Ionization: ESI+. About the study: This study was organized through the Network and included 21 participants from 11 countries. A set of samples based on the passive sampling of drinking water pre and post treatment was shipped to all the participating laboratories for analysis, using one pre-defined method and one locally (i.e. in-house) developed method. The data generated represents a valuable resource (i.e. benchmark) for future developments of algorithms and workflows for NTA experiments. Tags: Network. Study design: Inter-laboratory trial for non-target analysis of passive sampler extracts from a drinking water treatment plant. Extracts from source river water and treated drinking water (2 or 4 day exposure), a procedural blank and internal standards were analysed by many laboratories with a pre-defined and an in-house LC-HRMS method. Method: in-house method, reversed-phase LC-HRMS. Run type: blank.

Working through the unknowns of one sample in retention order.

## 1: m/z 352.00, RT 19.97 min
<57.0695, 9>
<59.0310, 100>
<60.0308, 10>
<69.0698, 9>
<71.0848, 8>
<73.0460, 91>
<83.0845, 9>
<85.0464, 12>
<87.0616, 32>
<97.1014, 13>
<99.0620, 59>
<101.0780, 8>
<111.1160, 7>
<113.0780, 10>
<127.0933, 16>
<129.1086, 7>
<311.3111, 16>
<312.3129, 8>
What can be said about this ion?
Low-mass fragments fit 97.1014 C7H13+, 69.0698 C5H9+, 57.0695 C4H9+. No formula scored well. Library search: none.

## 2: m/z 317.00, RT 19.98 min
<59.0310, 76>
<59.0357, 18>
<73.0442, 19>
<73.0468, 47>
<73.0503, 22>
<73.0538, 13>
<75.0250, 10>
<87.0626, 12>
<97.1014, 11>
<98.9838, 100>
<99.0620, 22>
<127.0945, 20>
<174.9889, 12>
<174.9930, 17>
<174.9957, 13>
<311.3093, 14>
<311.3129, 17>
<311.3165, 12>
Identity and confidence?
Low-mass fragments fit 97.1014 C7H13+. No formula scored well. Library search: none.

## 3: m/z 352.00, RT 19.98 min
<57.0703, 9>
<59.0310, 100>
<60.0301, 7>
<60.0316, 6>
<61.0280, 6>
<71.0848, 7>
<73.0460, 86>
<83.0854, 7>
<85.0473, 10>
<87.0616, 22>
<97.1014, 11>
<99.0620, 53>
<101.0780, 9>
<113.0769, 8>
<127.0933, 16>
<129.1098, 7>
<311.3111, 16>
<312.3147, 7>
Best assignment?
Low-mass fragments fit 97.1014 C7H13+, 83.0854 C6H11+, 57.0703 C4H9+. No formula scored well. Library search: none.

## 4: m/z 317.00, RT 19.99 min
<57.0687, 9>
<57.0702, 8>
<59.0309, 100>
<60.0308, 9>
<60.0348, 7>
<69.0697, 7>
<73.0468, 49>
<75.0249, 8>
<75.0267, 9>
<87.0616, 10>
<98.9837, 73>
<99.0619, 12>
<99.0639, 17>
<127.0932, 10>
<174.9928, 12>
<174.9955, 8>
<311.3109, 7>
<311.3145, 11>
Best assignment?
Low-mass fragments fit 69.0697 C5H9+, 57.0702 C4H9+. No formula scored well. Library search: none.

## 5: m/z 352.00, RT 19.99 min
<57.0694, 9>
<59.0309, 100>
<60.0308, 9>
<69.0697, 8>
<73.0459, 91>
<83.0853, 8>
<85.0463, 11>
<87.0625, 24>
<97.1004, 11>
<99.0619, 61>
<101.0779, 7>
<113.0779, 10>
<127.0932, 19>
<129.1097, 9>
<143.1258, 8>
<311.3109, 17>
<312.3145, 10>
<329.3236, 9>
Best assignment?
Low-mass fragments fit 83.0853 C6H11+, 69.0697 C5H9+, 57.0694 C4H9+. No formula scored well. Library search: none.

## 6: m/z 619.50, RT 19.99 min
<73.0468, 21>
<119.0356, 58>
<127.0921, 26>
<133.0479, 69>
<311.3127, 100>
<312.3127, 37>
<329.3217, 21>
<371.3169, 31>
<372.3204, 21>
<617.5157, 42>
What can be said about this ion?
Low-mass fragments fit 119.0356 C5H3N4+. No formula scored well. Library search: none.

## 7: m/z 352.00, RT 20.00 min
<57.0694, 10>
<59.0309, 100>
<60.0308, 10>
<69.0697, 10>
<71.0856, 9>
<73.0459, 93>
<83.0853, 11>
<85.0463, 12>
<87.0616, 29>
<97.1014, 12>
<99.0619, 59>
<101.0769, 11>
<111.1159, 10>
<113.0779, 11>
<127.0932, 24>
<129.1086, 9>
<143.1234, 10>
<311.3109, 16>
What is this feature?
Low-mass fragments fit 97.1014 C7H13+, 83.0853 C6H11+, 71.0856 C5H11+, 69.0697 C5H9+, 57.0694 C4H9+. No formula scored well. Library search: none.

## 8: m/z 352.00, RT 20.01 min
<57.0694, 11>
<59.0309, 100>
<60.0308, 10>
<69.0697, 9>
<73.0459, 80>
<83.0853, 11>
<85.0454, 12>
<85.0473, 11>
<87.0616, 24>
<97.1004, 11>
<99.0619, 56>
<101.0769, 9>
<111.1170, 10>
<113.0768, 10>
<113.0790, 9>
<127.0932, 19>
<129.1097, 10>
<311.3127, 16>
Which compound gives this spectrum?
Low-mass fragments fit 111.1170 C8H15+, 83.0853 C6H11+, 69.0697 C5H9+, 57.0694 C4H9+. No formula scored well. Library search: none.

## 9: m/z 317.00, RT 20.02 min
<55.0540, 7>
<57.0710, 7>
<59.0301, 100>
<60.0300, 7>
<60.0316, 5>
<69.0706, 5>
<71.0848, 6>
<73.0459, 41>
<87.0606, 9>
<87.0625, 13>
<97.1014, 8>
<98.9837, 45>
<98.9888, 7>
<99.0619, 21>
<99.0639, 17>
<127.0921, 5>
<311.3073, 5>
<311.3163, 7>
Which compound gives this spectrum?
Low-mass fragments fit 97.1014 C7H13+, 55.0540 C4H7+. No formula scored well. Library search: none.

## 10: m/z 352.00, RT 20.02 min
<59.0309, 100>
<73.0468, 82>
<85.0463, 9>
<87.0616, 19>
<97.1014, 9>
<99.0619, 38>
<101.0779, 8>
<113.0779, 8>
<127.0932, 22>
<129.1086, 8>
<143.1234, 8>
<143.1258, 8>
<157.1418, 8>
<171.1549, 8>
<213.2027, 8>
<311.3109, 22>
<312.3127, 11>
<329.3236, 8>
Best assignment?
Low-mass fragments fit 97.1014 C7H13+. No formula scored well. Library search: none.

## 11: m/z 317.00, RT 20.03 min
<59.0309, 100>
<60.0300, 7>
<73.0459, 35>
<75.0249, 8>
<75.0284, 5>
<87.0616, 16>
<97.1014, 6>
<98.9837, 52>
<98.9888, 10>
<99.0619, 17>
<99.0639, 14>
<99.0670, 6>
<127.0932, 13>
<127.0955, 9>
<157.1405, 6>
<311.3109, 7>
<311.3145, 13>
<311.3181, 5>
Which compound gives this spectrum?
Low-mass fragments fit 99.0670 C3H7N4+, 97.1014 C7H13+. No formula scored well. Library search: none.

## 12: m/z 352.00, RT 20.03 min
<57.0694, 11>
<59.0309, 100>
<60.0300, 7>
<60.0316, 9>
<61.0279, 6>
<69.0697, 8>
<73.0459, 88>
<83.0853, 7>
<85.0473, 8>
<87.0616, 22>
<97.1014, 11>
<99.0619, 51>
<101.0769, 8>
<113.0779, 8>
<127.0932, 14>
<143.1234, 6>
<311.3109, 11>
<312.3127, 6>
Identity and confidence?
Low-mass fragments fit 97.1014 C7H13+, 83.0853 C6H11+, 69.0697 C5H9+, 57.0694 C4H9+. No formula scored well. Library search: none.

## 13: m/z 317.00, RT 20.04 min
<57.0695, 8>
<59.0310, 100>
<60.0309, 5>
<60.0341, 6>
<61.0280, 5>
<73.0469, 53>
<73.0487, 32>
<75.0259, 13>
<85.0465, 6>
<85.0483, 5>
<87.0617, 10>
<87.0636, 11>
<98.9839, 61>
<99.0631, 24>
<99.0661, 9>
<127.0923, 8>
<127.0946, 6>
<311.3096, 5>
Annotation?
Low-mass fragments fit 99.0661 C3H7N4+, 57.0695 C4H9+. No formula scored well. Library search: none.

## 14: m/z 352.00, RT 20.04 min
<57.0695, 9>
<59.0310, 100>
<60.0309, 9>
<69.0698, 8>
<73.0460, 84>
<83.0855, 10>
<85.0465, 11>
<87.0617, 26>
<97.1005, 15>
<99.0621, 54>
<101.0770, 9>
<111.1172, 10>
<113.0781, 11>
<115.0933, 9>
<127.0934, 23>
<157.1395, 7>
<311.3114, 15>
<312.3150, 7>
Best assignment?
Low-mass fragments fit 111.1172 C8H15+, 83.0855 C6H11+, 69.0698 C5H9+, 57.0695 C4H9+. No formula scored well. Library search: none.

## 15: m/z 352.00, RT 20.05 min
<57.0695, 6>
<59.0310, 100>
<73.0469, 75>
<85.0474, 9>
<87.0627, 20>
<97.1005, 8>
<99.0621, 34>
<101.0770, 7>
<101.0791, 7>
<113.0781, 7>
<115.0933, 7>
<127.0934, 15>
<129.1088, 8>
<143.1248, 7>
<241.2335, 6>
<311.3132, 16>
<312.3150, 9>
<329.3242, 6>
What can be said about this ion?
Low-mass fragments fit 57.0695 C4H9+. No formula scored well. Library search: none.

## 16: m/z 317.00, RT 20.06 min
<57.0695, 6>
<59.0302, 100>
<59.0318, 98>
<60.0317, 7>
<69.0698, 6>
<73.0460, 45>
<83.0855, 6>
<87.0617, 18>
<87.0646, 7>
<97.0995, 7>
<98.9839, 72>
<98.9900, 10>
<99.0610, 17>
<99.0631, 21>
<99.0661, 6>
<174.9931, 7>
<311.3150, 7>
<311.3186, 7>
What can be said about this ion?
Low-mass fragments fit 99.0661 C3H7N4+, 83.0855 C6H11+, 69.0698 C5H9+, 57.0695 C4H9+. No formula scored well. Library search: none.

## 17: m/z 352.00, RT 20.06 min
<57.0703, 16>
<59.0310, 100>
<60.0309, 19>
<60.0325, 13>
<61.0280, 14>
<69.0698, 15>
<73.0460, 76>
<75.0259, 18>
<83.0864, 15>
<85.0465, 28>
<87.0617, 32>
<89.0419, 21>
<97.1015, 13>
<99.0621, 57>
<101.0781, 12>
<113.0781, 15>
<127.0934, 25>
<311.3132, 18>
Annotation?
Low-mass fragments fit 97.1015 C7H13+, 69.0698 C5H9+, 61.0280 C2H5O2+, 57.0703 C4H9+. No formula scored well. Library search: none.

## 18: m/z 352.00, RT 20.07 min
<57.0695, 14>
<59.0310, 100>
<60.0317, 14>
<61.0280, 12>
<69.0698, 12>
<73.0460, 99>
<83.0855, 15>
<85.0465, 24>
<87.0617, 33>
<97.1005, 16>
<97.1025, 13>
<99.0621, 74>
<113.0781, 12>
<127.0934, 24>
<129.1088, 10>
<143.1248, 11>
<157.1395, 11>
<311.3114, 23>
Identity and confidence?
Low-mass fragments fit 83.0855 C6H11+, 69.0698 C5H9+, 61.0280 C2H5O2+, 57.0695 C4H9+. No formula scored well. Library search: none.

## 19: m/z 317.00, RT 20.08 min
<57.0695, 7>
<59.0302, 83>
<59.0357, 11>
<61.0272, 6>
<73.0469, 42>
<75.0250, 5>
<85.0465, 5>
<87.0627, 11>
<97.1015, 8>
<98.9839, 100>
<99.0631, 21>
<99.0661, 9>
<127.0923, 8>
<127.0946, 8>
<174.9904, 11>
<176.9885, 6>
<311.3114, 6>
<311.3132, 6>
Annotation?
Low-mass fragments fit 99.0661 C3H7N4+, 97.1015 C7H13+, 57.0695 C4H9+. No formula scored well. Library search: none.

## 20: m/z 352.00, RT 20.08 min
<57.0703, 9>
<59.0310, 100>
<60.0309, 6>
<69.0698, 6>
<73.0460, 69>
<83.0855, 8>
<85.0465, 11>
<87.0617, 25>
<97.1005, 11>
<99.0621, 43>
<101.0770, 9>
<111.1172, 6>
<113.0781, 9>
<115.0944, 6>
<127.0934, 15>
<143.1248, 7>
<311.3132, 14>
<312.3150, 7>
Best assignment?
Low-mass fragments fit 111.1172 C8H15+, 83.0855 C6H11+, 69.0698 C5H9+, 57.0703 C4H9+. No formula scored well. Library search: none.

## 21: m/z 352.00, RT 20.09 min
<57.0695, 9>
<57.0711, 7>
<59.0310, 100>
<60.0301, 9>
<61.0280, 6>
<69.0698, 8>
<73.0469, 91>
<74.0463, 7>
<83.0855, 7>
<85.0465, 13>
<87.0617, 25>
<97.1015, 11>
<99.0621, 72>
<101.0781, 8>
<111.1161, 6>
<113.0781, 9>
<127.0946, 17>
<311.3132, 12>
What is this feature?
Low-mass fragments fit 97.1015 C7H13+, 83.0855 C6H11+, 69.0698 C5H9+, 61.0280 C2H5O2+, 57.0695 C4H9+. No formula scored well. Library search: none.

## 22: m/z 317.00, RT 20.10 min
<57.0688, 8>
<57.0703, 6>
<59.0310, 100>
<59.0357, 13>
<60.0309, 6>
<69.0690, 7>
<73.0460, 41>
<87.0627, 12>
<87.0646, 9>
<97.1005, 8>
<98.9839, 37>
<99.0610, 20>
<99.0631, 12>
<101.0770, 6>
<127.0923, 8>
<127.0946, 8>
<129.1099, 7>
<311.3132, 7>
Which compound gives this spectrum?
Low-mass fragments fit 57.0703 C4H9+. No formula scored well. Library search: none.

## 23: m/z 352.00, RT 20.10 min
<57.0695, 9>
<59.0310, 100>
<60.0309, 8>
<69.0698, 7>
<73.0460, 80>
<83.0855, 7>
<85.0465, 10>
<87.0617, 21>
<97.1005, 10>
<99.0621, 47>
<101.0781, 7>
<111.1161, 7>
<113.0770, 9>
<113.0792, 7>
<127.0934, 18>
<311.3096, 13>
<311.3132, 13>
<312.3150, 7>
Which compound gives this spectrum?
Low-mass fragments fit 83.0855 C6H11+, 69.0698 C5H9+, 57.0695 C4H9+. No formula scored well. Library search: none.

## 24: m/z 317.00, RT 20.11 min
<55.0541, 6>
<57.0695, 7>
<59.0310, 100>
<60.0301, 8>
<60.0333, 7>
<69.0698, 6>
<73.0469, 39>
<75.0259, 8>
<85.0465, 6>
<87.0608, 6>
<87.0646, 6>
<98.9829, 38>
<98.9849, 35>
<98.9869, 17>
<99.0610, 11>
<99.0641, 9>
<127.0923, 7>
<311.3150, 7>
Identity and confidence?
Low-mass fragments fit 69.0698 C5H9+, 57.0695 C4H9+, 55.0541 C4H7+. No formula scored well. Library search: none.

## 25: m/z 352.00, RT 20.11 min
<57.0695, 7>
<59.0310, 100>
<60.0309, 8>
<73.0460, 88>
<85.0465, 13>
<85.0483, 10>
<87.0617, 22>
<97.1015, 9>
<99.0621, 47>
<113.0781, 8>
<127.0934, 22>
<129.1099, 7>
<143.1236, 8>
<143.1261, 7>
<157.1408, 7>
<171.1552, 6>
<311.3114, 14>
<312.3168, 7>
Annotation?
Low-mass fragments fit 97.1015 C7H13+, 57.0695 C4H9+. No formula scored well. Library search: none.
